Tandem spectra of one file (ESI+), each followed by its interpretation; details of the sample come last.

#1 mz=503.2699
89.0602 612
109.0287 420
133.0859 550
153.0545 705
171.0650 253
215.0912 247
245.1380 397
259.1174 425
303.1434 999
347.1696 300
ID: By mass alone: 153.0545 C8H9O3+, 133.0859 C6H13O3+, 109.0287 C6H5O2+, 89.0602 C4H9O2+. Often a marker: 133.0859 (polyethylene glycol unit), 89.0602 (polyethylene glycol unit); isomers are possible. RT 118 s.

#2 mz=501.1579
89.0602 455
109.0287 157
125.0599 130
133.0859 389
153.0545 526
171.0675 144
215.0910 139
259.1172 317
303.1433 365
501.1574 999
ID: [M+Na]+ of C20H30O13; a weak lead is Kelampayoside A, COc1cc(OC2OC(COC3OCC(O)(CO)C3O)C(O)C(O)C2O)cc(OC)c1OC or something close to it. This scan alone may not settle the call. RT 116 s.
Structure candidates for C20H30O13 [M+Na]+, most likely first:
  9% Kelampayoside A, COc1cc(OC2OC(COC3OCC(O)(CO)C3O)C(O)C(O)C2O)cc(OC)c1OC
  5% COc1cc(OC2OC(COC3OCC(O)C(O)C3O)C(O)C(O)C2O)cc(OC)c1OC
  86% none of these

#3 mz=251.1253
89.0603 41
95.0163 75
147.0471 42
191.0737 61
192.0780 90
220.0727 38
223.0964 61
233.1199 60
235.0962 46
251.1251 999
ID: Ion C12H20NaO4+, likely [M+Na]+ of C12H20O4; structure open. RT 109 s.

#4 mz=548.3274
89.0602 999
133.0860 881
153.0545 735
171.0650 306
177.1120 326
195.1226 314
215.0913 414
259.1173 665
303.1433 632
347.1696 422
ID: Ion C23H50NO13+, likely [M+NH4]+ of C23H46O13; structure open. RT 117 s.

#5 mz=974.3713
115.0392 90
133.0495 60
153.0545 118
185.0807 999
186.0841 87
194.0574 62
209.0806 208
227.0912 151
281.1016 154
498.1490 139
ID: Ion formula probably C40H64NO26+. RT 112 s.

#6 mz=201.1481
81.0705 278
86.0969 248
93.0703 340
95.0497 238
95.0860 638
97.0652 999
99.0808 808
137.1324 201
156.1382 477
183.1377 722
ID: Neutral losses: H2O to 183.1377, CH2O2 + H2O to 137.1324. By mass alone: 156.1382 C9H18NO+, 99.0808 C6H11O+, 97.0652 C6H9O+, 95.0860 C7H11+, 81.0705 C6H9+. RT 118 s.

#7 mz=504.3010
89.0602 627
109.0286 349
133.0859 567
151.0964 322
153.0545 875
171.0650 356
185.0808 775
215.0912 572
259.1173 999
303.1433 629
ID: Main product ions: 259.1173 C12H19O6+, 215.0912 C10H15O5+, 185.0808 C9H13O4+, 153.0545 C8H9O3+, 133.0859 C6H13O3+, 89.0602 C4H9O2+. Ion C21H46NO12+, likely [M+NH4]+ of C21H42O12; structure open. RT 111 s.

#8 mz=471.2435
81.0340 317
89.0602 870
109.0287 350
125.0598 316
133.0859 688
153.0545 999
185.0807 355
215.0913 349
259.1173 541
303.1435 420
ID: Ion C20H39O12+, likely [M+H]+ of C20H38O12; structure open. RT 117 s.

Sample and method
Listed for the study as a whole: Homo sapiens, environmental samples
MS platform: Orbitrap (Q-Exactive)
Study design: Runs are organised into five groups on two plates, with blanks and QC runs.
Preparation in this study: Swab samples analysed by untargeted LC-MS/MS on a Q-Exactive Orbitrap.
Material: swab
